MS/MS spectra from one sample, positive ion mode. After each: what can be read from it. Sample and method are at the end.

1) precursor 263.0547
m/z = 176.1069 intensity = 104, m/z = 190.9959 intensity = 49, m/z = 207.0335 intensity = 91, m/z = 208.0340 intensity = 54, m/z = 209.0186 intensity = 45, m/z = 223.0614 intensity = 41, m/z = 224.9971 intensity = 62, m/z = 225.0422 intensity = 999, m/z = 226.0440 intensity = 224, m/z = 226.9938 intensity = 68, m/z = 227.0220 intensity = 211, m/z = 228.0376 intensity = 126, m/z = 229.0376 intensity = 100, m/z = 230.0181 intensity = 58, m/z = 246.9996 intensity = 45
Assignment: Likely siloxane background ion. It comes off at 4.7 min.

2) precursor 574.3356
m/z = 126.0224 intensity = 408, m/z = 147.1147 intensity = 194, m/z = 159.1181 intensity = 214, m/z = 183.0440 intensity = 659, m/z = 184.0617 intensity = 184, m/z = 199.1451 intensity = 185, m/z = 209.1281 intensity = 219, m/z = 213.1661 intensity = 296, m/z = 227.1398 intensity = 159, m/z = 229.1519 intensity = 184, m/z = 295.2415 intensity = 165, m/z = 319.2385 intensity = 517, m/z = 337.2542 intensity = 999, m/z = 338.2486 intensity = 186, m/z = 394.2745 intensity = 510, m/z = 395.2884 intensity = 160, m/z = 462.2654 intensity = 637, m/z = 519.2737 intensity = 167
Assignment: Ion formula probably C29H52NO8S+. It comes off at 4.1 min.
Fragment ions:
126.0224: C2H8NO3S+
183.0440: C12H7O2+
213.1661: C13H25S+
295.2415: C22H31+
337.2542: C21H37OS+
338.2486: C20H36NOS+
462.2654: C26H40NO4S+

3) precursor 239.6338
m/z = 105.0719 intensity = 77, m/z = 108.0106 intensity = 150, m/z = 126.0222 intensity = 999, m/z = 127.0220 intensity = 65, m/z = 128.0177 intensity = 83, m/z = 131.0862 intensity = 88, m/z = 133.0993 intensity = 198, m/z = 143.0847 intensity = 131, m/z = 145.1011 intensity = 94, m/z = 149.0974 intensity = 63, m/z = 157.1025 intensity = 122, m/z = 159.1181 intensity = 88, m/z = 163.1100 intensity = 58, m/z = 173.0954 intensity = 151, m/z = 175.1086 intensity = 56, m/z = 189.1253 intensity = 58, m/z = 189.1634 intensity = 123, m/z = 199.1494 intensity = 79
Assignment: Unassigned. It comes off at 4.9 min.

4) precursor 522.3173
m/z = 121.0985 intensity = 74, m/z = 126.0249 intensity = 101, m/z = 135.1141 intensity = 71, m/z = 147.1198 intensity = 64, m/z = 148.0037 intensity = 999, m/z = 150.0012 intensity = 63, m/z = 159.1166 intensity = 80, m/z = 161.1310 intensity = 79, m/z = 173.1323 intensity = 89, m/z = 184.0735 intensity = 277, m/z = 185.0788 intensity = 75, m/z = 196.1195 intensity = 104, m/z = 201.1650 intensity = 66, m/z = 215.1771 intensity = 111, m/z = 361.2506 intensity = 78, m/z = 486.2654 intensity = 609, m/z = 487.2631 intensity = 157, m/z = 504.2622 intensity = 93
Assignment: By mass alone: 173.1323 C13H17+, 159.1166 C12H15+. It comes off at 5.0 min.

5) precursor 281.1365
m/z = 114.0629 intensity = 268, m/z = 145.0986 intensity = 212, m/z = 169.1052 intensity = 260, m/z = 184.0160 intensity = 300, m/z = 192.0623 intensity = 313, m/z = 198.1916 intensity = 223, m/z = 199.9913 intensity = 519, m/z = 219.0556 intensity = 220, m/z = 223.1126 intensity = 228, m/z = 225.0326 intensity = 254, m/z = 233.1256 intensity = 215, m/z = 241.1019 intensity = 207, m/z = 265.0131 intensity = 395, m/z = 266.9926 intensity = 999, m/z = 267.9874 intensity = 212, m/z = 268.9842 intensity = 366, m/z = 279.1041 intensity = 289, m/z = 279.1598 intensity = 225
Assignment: Ion formula probably C15H21O5+. This scan alone may not settle the call. Some main peaks are unassigned, so the spectrum may be mixed. It comes off at 4.7 min.

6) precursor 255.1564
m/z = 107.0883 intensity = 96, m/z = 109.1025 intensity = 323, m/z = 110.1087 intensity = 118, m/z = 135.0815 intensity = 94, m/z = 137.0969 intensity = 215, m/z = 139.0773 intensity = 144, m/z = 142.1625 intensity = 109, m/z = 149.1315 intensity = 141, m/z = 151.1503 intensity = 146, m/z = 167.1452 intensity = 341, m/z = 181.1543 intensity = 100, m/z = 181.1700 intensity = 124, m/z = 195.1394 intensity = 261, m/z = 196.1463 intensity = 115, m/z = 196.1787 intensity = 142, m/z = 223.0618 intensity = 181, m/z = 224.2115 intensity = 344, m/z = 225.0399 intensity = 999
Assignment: Ion formula probably C14H23O4+. This scan alone may not settle the call. Some main peaks are unassigned, so the spectrum may be mixed. It comes off at 4.8 min.

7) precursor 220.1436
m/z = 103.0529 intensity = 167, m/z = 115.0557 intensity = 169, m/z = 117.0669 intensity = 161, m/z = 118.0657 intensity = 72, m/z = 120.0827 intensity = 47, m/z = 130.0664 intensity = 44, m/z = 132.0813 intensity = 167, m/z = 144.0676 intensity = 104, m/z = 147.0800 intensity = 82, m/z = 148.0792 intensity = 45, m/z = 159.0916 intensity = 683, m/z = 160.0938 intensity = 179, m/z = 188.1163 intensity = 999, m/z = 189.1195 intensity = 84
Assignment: By mass alone: 132.0813 C9H10N+, 118.0657 C8H8N+. It comes off at 3.9 min.

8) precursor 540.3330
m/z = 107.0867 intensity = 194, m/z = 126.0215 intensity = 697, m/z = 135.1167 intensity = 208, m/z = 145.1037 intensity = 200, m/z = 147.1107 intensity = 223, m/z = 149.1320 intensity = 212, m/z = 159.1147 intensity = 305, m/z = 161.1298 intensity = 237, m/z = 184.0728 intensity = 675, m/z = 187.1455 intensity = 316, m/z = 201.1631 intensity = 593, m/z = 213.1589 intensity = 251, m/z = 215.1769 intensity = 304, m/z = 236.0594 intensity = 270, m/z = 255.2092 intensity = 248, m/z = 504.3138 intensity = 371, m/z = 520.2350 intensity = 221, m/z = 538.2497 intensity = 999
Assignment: Losses from the precursor: 2 H2O to 504.3138. By mass alone: 149.1320 C11H17+, 135.1167 C10H15+. It comes off at 4.8 min.

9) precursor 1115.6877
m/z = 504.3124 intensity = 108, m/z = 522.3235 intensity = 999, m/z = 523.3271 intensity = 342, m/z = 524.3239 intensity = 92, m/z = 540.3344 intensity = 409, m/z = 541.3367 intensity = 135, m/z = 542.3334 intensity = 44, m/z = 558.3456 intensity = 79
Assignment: Ion formula probably C58H103N2O14S2+. This ion alone may not settle the call. Some main peaks are unassigned, so the spectrum may be mixed. It comes off at 4.9 min.

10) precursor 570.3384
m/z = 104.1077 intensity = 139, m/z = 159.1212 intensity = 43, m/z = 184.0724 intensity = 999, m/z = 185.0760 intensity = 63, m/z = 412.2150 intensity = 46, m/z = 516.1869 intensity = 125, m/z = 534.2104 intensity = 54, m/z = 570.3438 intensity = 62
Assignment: Tentatively the lipid LPC 18:1;O3 (C26H52NO10P, [M+H]+). This scan alone may not settle the call. It comes off at 3.9 min.
Fragment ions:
104.1077: C5H14NO+
570.3438: C26H53NO10P+ precursor

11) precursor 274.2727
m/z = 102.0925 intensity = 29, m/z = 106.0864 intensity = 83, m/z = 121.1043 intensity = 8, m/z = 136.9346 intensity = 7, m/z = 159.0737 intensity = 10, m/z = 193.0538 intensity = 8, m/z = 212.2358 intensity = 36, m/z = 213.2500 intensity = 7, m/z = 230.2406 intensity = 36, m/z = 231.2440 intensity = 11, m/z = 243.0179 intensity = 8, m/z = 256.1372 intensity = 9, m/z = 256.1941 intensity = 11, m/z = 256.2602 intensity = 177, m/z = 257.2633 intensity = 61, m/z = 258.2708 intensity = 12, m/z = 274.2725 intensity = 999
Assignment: Ion formula probably C16H36NO2+. This scan alone may not settle the call. It comes off at 4.9 min.

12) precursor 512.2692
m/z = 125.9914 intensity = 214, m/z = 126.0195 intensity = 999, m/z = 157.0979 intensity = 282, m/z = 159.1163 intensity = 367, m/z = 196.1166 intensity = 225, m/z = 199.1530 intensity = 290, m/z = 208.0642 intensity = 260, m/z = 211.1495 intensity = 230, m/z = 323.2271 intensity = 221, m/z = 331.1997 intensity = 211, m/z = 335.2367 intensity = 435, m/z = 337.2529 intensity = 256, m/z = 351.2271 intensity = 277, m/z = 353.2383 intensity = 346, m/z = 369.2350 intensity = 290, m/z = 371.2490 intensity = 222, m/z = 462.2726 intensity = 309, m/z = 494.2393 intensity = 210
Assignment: Ion formula probably C26H42NO7S+. This scan alone may not settle the call. It comes off at 3.8 min.

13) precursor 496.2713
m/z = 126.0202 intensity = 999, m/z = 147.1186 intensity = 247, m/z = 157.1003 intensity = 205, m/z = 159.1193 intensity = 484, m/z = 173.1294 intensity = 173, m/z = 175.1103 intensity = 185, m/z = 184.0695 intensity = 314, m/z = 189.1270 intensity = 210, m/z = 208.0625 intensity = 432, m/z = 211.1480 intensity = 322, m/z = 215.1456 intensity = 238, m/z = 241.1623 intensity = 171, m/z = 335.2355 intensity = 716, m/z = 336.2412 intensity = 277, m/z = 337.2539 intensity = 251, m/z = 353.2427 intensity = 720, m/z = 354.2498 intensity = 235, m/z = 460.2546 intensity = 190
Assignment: By mass alone: 157.1003 C12H13+. It comes off at 3.8 min.

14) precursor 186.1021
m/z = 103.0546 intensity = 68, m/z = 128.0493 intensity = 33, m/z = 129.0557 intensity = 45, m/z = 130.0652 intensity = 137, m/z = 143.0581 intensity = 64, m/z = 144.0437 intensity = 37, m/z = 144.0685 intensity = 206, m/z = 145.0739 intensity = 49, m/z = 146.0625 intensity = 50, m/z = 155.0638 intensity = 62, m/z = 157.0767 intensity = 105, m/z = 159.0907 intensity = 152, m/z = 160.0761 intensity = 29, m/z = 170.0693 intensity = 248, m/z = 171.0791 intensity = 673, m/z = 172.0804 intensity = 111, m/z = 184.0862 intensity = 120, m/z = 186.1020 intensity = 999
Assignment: Likely formula C11H11N3 ([M+H]+, ion C11H12N3+). It comes off at 3.8 min.
Structure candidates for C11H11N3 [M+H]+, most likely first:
N-methyl-5-phenylpyrimidin-2-amine, CNc1ncc(-c2ccccc2)cn1 (38%)
something else (62%)
Fragment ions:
103.0546: C8H7+ (C3H5N3 lost)
128.0493: C9H6N+ (C2H6N2 lost)
130.0652: C9H8N+ (C2H4N2 lost)
144.0685: C9H8N2+•
157.0767: C10H9N2+ (CH3N lost)
159.0907: C10H11N2+ (HCN lost)
171.0791: C10H9N3+•
186.1020: C11H12N3+ precursor

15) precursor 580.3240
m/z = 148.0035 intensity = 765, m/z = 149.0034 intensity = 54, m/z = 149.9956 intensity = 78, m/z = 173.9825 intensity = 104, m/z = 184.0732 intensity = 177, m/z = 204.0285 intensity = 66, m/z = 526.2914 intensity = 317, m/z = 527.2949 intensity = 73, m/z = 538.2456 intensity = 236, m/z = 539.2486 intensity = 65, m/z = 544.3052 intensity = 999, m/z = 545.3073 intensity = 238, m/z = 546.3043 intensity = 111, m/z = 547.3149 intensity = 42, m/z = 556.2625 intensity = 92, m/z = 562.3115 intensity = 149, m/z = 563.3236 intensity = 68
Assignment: Likely formula C29H51NO7S ([M+Na]+, ion C29H51NNaO7S+). Likely class: Steroids and steroid derivatives. It comes off at 4.8 min.
Fragment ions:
149.0034: C6H6NaOS+
173.9825: C3H5NNaO4S+

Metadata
Source given for the study: animalia
Acquired on: maXis
Preparation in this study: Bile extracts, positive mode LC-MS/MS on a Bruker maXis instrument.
Material: bile
Method: positive mode LC-MS/MS, maXis
Study: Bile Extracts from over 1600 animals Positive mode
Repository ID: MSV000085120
